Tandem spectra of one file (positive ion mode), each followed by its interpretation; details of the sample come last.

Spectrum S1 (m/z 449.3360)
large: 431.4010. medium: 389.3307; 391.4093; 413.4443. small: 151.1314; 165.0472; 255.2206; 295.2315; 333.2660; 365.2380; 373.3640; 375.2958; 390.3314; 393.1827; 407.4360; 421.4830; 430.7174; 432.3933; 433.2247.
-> Tentative composition C26H45N2O4+. A better scan would help confirm this. Some main peaks are unassigned, so the spectrum may be mixed. RT 32.0 min.

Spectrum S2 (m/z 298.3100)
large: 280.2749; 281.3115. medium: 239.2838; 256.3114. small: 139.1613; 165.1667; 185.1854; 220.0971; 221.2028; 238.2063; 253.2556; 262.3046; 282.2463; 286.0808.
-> Tentative composition C19H40NO+. RT 32.0 min.

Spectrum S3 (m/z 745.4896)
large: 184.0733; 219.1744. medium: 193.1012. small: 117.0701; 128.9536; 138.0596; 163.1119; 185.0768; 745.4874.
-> Fragments with one fitting formula: 163.1119 C11H15O+, 117.0701 C9H9+. RT 32.0 min.

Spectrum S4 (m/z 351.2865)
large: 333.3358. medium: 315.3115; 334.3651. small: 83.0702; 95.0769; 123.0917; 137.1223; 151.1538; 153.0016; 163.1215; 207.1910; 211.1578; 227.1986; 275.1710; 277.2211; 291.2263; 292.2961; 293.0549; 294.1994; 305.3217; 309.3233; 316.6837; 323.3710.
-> Tentative composition C20H40NaO3+. This ion alone may not settle the call. Some main peaks are unassigned, so the spectrum may be mixed. RT 32.1 min.

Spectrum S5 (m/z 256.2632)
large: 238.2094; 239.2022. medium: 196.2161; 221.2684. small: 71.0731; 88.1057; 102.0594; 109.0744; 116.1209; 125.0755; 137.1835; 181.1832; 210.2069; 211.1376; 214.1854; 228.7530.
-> Composition C16H34NO+; not identified further. A better scan would help confirm this. Some main peaks are unassigned, so the spectrum may be mixed. RT 32.2 min.

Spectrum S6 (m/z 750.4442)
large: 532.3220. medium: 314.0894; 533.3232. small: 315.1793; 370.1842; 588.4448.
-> Ion C44H61N3NaO6+, likely [M+Na]+ of C44H61N3O6; structure open. A better scan would help confirm this. (p = 0.80). RT 32.2 min.
Fragment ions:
314.0894 C17H13N3NaO2+
532.3220 C37H42NO2+
Possible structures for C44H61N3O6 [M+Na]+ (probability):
CC(C)(C)c1cc(Cn2c(=O)n(Cc3cc(C(C)(C)C)c(O)c(C(C)(C)C)c3)c(=O)n(Cc3cc(C(C)(C)C)c(O)c(C(C)(C)C)c3)c2=O)ccc1O (17%)
something else (83%)

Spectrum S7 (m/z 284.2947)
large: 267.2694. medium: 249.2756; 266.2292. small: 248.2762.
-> Tentative composition C18H38NO+. A better scan would help confirm this. (p = 0.79). RT 32.2 min.
Fragment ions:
267.2694 C18H35O+

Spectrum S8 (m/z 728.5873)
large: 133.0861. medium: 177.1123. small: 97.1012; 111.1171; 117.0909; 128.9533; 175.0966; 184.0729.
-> Tentatively CCCCCCCCCCCCCCCCCCOCCOCCOCCOCCOCCOCCOCCOCCOCCOCCO or a related isomer (C38H78O11, [M+NH4]+). Class: Organooxygen compounds. (p = 0.62). RT 32.2 min.
Fragment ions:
97.1012 C7H13+
111.1171 C8H15+
117.0909 C6H13O2+
175.0966 C8H15O4+
Possible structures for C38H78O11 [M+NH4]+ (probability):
CCCCCCCCCCCCCCCCCCOCCOCCOCCOCCOCCOCCOCCOCCOCCOCCO (62%)
something else (38%)

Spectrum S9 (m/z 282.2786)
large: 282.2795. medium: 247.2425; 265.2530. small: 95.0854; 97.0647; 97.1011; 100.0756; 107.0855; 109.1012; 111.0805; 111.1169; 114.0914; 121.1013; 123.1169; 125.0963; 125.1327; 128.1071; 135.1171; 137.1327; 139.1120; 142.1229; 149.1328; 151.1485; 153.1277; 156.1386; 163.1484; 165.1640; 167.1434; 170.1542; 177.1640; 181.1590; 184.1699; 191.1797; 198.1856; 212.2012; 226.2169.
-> Tentatively the lipid FA 18:1 amide (C18H35NO, [M+H]+). (p = 0.61). RT 32.3 min.
Fragment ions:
95.0854 C7H11+
97.0647 C6H9O+
97.1011 C7H13+
100.0756 C5H10NO+
107.0855 C8H11+
109.1012 C8H13+
111.0805 C7H11O+
111.1169 C8H15+
114.0914 C6H12NO+
121.1013 C9H13+
123.1169 C9H15+
125.0963 C8H13O+
125.1327 C9H17+
128.1071 C7H14NO+
135.1171 C10H15+
137.1327 C10H17+
139.1120 C9H15O+
142.1229 C8H16NO+
149.1328 C11H17+
151.1485 C11H19+
153.1277 C10H17O+
156.1386 C9H18NO+
165.1640 C12H21+
167.1434 C11H19O+
170.1542 C10H20NO+
181.1590 C12H21O+
184.1699 C11H22NO+
198.1856 C12H24NO+
212.2012 C13H26NO+
226.2169 C14H28NO+
247.2425 C18H31+
265.2530 C18H33O+
282.2795 C18H36NO+ (precursor)

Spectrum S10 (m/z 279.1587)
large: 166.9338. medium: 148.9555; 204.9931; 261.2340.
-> Composition C16H23O4+; not identified further. A better scan would help confirm this. Some main peaks are unassigned, so the spectrum may be mixed. RT 32.3 min.

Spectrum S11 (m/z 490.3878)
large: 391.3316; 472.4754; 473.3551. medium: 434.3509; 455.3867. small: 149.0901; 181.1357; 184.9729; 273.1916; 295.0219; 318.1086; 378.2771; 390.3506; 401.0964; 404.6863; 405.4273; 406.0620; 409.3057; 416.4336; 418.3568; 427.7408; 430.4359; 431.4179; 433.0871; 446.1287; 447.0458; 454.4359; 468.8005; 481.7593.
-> Tentative composition C30H52NO4+. RT 32.4 min.

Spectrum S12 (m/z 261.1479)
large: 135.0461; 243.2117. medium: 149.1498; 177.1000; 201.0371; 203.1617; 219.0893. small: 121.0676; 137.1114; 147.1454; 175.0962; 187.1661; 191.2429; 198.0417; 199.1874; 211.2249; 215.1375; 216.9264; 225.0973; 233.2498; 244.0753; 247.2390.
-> Tentative composition C16H21O3+. A better scan would help confirm this. Some main peaks are unassigned, so the spectrum may be mixed. RT 32.4 min.

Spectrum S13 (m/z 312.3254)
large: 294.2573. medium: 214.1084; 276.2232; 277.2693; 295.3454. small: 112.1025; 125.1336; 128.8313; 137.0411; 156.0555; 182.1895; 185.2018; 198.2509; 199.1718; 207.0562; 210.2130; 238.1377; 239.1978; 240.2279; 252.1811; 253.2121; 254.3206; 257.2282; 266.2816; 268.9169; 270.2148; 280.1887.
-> Tentative composition C20H42NO+. A better scan would help confirm this. Some main peaks are unassigned, so the spectrum may be mixed. RT 32.6 min.

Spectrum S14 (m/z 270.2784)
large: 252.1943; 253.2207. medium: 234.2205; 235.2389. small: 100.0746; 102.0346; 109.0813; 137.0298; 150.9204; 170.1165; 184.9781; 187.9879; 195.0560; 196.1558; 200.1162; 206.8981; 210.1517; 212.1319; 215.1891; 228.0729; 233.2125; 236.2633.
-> Tentative composition C17H36NO+. Some main peaks are unassigned, so the spectrum may be mixed. RT 32.8 min.

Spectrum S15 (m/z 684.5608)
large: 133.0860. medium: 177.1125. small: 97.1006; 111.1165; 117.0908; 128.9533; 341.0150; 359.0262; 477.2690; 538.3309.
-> Tentatively CCCCCCCCCCCCCCCCCCOCCOCCOCCOCCOCCOCCOCCOCCOCCO or a related isomer (C36H74O10, [M+NH4]+). Class: Organooxygen compounds. (p = 0.62). RT 32.8 min.
Fragment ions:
97.1006 C7H13+
111.1165 C8H15+
117.0908 C6H13O2+
Possible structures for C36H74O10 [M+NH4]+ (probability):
CCCCCCCCCCCCCCCCCCOCCOCCOCCOCCOCCOCCOCCOCCOCCO (62%)
something else (38%)

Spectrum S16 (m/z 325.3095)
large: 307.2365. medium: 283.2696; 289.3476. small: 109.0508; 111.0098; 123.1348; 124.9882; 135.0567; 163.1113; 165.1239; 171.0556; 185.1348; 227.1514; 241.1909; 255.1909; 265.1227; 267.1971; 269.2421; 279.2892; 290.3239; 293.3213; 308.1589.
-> Tentative composition C21H41O2+. A better scan would help confirm this. Some main peaks are unassigned, so the spectrum may be mixed. RT 32.8 min.

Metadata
Organism: Homo sapiens
Acquired on: LTQ Orbitrap Velos
Run details: method: lipidomics, positive mode; treatment: MERS-CoV expressing RFP infection; material: Calu-3 2B4 cells; time: 12 hours
Title: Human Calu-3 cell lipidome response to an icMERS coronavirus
